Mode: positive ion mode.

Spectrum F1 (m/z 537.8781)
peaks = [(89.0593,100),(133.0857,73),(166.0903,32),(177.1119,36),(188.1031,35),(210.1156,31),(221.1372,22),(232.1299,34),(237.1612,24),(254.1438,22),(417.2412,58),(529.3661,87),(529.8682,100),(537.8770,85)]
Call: Formula: undetermined. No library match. Observed at 7.5 min.

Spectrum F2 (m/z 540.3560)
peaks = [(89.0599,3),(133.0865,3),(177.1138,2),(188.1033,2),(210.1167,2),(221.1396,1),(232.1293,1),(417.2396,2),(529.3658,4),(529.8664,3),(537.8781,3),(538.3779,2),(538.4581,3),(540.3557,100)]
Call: Fragments with one fitting formula: 89.0599 C4H9O2+. Formula: undetermined. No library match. Observed at 7.5 min.

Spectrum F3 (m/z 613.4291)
peaks = [(331.1754,1,"C16H27O7+"),(427.3572,1,"C29H47O2+ loss of C3H15NaO7"),(611.4412,1),(613.4286,100,"C32H62NaO9+ (precursor)")]
Call: Ion C32H62NaO9+, likely [M+Na]+ of C32H62O9; structure open. A better scan would help confirm this. Observed at 7.5 min.
Possible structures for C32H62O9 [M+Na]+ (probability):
CCCCCCCCC=CCCCCCCCC(=O)OCCOCCOCCOCCOCCOCCOCCO (in silico), p=13%
other, p=87%

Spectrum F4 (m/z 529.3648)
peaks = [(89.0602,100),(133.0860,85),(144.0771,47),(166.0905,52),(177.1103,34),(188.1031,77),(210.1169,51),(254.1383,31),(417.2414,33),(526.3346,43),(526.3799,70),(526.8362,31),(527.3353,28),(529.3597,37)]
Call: Fragments with one fitting formula: 144.0771 C5H10N3O2+, 89.0602 C4H9O2+. Formula: undetermined. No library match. Observed at 7.5 min.

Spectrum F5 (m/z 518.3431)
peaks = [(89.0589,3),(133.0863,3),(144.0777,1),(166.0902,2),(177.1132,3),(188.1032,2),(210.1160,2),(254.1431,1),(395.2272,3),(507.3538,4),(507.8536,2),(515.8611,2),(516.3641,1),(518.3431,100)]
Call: Formula: undetermined. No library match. Observed at 7.5 min.

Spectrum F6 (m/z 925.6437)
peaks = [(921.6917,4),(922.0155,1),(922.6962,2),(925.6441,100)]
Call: Tentative composition C46H94NaO16+. This ion alone may not settle the call. Observed at 7.6 min.

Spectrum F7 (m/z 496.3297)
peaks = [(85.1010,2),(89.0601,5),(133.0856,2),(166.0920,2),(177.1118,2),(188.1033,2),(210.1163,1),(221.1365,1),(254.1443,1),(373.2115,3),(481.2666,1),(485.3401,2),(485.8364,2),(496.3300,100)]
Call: Fragments with one fitting formula: 89.0601 C4H9O2+, 85.1010 C6H13+. Formula: undetermined. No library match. Observed at 7.6 min.

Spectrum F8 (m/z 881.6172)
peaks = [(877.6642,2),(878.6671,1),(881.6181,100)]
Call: Composition C44H90NaO15+; not identified further. This ion alone may not settle the call. Observed at 7.6 min.
